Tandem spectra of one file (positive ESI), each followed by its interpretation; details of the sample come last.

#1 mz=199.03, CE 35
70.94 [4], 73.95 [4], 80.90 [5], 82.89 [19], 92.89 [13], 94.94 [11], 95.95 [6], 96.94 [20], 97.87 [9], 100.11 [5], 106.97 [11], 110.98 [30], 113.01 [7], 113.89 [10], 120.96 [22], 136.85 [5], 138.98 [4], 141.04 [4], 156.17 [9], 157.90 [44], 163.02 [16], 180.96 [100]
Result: Likely inorganic or metal-containing ion. Confidence 0.65. The spectrum may be mixed. It comes off at 3277 s.

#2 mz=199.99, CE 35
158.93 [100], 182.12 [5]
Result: Likely inorganic or metal-containing ion. Confidence 0.65. It comes off at 3407 s.

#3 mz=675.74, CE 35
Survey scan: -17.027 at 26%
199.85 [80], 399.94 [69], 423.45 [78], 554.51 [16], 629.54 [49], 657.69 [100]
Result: Likely inorganic or metal-containing ion. Confidence 0.65. It comes off at 3379 s.

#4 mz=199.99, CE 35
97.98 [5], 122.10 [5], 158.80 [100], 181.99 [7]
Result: Likely inorganic or metal-containing ion. Confidence 0.65. It comes off at 3087 s.

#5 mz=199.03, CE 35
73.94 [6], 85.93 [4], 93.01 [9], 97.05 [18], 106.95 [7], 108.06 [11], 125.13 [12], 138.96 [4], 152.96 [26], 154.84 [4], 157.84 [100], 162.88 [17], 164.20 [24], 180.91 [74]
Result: Likely inorganic or metal-containing ion. Confidence 0.65. The spectrum may be mixed. It comes off at 3155 s.

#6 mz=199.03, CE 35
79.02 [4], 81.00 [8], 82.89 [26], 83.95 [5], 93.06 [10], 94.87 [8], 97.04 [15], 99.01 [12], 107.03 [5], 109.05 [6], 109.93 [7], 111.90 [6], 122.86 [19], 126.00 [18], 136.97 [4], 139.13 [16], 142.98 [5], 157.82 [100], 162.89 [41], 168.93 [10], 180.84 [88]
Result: Likely inorganic or metal-containing ion. Confidence 0.65. It comes off at 3414 s.

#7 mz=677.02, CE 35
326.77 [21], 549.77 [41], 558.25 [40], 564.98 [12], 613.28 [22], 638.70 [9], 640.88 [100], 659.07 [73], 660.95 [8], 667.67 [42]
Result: Likely inorganic or metal-containing ion. Confidence 0.65. It comes off at 3136 s.

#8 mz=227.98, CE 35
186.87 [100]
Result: Likely inorganic or metal-containing ion. Confidence 0.65. It comes off at 3468 s.

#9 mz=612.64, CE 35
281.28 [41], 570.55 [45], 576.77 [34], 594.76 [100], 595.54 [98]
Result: Likely inorganic or metal-containing ion. Confidence 0.65. It comes off at 3174 s.

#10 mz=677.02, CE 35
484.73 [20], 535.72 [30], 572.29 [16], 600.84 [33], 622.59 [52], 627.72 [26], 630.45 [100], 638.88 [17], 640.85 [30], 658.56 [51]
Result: Likely inorganic or metal-containing ion. Confidence 0.65. It comes off at 3255 s.

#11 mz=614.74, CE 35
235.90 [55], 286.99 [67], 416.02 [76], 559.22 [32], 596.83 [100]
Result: Likely inorganic or metal-containing ion. Confidence 0.65. It comes off at 3550 s.

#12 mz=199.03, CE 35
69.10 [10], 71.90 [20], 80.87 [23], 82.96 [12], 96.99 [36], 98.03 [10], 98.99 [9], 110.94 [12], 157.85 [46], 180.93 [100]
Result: Likely inorganic or metal-containing ion. Confidence 0.65. The spectrum may be mixed. It comes off at 3362 s.

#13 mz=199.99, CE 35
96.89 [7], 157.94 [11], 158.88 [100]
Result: Likely inorganic or metal-containing ion. Confidence 0.65. It comes off at 3370 s.

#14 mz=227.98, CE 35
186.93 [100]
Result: Likely inorganic or metal-containing ion. Confidence 0.65. It comes off at 3482 s.

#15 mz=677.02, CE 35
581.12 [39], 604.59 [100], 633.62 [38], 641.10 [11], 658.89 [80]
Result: Likely inorganic or metal-containing ion. Confidence 0.65. It comes off at 3332 s.

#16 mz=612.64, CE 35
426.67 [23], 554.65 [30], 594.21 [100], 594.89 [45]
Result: Likely inorganic or metal-containing ion. Confidence 0.65. It comes off at 3237 s.

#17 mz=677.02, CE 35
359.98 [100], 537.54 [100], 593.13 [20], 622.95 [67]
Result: Likely inorganic or metal-containing ion. Confidence 0.65. It comes off at 3340 s.

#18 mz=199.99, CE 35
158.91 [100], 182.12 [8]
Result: Likely inorganic or metal-containing ion. Confidence 0.65. It comes off at 3410 s.

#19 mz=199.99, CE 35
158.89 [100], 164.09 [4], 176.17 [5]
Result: Likely inorganic or metal-containing ion. Confidence 0.65. It comes off at 3249 s.

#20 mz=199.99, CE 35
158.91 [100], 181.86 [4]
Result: Likely inorganic or metal-containing ion. Confidence 0.65. The spectrum may be mixed. It comes off at 3468 s.

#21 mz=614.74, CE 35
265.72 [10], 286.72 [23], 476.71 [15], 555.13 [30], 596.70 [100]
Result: Likely inorganic or metal-containing ion. Confidence 0.65. It comes off at 3266 s.

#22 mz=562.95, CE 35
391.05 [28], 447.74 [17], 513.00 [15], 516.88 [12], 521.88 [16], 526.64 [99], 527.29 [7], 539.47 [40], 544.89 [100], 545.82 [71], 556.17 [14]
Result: Likely inorganic or metal-containing ion. Confidence 0.65. It comes off at 3247 s.

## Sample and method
MS platform: LTQ-FT (Thermo Fisher Scientific)
This injection: a blank or control run
Dataset: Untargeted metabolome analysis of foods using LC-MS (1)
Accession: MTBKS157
